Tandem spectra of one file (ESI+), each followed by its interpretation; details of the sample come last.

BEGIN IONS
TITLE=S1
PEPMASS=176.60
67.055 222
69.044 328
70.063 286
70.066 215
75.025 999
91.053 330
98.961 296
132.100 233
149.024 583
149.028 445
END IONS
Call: Not annotated. It comes off at 15.2 min.

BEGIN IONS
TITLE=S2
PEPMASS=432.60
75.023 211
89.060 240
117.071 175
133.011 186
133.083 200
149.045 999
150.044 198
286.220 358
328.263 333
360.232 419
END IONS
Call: Fragments with one fitting formula: 149.045 C5H9O5+, 89.060 C4H9O2+. Commonly read as 89.060 (polyethylene glycol unit), though other structures fit. It comes off at 15.2 min.

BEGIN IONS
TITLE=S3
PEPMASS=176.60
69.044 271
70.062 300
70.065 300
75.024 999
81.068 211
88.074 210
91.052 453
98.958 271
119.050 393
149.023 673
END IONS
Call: Not annotated. It comes off at 15.2 min.

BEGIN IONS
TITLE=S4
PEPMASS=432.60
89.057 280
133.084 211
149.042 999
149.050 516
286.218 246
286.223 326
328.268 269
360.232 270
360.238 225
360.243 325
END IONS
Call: Unknown. It comes off at 15.2 min.

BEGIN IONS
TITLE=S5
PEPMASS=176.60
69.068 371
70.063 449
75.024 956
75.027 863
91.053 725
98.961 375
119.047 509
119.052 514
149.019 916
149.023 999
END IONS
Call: Unassigned. It comes off at 15.2 min.

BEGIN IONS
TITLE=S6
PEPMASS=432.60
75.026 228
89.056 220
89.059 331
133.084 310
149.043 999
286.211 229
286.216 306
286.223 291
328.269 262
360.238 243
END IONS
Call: No confident match or formula. It comes off at 15.3 min.

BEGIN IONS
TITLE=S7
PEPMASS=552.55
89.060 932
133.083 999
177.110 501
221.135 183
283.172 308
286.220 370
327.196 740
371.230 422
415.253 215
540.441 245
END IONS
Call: Fragments with one fitting formula: 89.060 C4H9O2+. Commonly read as 89.060 (polyethylene glycol unit), though other structures fit. It comes off at 15.3 min.

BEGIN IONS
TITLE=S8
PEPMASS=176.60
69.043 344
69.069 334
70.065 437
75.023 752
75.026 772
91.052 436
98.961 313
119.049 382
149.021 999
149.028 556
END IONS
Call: No annotation. It comes off at 15.3 min.

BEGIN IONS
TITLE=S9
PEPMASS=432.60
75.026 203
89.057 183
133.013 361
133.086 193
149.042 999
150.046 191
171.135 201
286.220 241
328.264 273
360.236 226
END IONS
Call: Fragments with one fitting formula: 133.086 C6H13O3+. Commonly read as 133.086 (polyethylene glycol unit), though other structures fit. It comes off at 15.3 min.

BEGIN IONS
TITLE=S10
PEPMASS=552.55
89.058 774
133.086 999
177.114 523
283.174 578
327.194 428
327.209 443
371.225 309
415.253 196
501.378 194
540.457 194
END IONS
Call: Fragments with one fitting formula: 133.086 C6H13O3+. Commonly read as 133.086 (polyethylene glycol unit), though other structures fit. It comes off at 15.3 min.

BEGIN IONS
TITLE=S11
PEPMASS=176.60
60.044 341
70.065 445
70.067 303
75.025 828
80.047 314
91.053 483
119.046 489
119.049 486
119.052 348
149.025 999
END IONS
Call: Unknown. It comes off at 15.3 min.

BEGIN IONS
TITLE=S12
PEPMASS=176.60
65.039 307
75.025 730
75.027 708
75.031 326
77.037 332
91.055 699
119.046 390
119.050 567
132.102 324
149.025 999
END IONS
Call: No confident match or formula. It comes off at 15.3 min.

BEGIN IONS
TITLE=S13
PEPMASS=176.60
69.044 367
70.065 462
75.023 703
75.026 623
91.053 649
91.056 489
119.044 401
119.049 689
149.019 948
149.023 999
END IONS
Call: No annotation. It comes off at 15.3 min.

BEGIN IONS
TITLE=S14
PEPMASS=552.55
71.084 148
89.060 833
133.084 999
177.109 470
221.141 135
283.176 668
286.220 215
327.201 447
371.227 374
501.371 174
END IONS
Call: Fragments with one fitting formula: 89.060 C4H9O2+. Commonly read as 89.060 (polyethylene glycol unit), though other structures fit. It comes off at 15.3 min.

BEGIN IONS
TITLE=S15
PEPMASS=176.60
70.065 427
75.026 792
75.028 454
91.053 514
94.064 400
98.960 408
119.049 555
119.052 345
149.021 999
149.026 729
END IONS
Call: Not annotated. It comes off at 15.3 min.

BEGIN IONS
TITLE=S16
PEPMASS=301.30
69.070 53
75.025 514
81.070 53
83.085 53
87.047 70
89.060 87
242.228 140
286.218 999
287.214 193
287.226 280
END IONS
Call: Fragments with one fitting formula: 81.070 C6H9+, 69.070 C5H9+. It comes off at 15.3 min.

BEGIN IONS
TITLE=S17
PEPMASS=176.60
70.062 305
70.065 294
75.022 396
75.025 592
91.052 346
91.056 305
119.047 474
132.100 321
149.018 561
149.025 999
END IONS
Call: No annotation. It comes off at 15.3 min.

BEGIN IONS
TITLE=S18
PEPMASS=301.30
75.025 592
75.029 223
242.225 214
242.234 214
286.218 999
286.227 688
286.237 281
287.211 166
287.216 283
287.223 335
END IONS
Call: Not annotated. It comes off at 15.3 min.

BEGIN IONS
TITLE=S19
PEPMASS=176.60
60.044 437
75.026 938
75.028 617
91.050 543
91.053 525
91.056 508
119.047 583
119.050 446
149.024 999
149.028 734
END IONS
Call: No confident match or formula. It comes off at 15.4 min.

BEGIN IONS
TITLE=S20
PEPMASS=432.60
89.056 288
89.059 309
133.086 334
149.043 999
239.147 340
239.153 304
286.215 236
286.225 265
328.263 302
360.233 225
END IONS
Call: Fragments with one fitting formula: 133.086 C6H13O3+. Commonly read as 133.086 (polyethylene glycol unit), though other structures fit. It comes off at 15.4 min.

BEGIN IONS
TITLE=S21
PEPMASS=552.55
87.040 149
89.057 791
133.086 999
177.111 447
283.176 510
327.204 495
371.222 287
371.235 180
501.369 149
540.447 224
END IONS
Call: Fragments with one fitting formula: 133.086 C6H13O3+. Commonly read as 133.086 (polyethylene glycol unit), though other structures fit. It comes off at 15.4 min.

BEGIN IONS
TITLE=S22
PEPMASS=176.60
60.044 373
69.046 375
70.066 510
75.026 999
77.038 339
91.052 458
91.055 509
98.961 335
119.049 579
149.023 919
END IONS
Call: Not annotated. It comes off at 15.4 min.

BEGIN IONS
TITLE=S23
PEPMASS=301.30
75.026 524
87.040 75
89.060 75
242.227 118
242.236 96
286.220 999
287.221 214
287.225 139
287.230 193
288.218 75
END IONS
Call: Fragments with one fitting formula: 89.060 C4H9O2+. It comes off at 15.4 min.

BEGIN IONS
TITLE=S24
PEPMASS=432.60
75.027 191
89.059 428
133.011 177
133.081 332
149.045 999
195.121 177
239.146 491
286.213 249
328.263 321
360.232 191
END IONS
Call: Unassigned. It comes off at 15.4 min.

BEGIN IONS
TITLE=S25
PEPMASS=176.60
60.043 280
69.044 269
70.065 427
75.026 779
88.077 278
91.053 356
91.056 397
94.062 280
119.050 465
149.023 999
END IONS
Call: No annotation. It comes off at 15.4 min.

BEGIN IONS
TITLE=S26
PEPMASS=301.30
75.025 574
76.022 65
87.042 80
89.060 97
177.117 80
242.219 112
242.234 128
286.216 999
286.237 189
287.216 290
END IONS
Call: Fragments with one fitting formula: 89.060 C4H9O2+. It comes off at 15.4 min.

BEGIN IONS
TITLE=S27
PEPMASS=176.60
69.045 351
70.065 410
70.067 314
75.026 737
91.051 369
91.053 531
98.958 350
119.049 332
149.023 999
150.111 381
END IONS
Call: No annotation. It comes off at 15.4 min.

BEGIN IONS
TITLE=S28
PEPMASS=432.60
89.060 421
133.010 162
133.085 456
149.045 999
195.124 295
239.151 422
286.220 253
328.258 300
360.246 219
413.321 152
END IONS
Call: Fragments with one fitting formula: 89.060 C4H9O2+. Commonly read as 89.060 (polyethylene glycol unit), though other structures fit. It comes off at 15.4 min.

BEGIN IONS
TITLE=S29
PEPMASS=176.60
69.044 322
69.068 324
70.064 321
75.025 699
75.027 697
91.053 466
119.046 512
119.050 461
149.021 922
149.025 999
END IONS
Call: Unknown. It comes off at 15.4 min.

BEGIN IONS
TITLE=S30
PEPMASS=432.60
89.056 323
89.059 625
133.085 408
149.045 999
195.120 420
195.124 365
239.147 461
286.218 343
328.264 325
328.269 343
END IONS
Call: Unassigned. It comes off at 15.4 min.

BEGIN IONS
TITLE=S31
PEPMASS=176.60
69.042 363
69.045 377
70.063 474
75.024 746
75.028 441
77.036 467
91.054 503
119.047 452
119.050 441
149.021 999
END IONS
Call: Unassigned. It comes off at 15.5 min.

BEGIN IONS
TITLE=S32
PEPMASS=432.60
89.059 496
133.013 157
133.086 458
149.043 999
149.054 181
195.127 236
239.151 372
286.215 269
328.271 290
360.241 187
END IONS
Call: Fragments with one fitting formula: 133.086 C6H13O3+. Commonly read as 133.086 (polyethylene glycol unit), though other structures fit. It comes off at 15.5 min.

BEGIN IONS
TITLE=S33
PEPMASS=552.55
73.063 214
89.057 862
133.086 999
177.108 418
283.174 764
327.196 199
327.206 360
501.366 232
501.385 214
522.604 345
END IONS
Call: Fragments with one fitting formula: 133.086 C6H13O3+. Commonly read as 133.086 (polyethylene glycol unit), though other structures fit. It comes off at 15.5 min.

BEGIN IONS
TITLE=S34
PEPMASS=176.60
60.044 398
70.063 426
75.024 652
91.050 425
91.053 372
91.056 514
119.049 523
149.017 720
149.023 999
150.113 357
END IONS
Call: Not annotated. It comes off at 15.5 min.

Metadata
Study organism: Water
Method: in-house method, reversed-phase LC-HRMS
Material: river water passive sampler extract
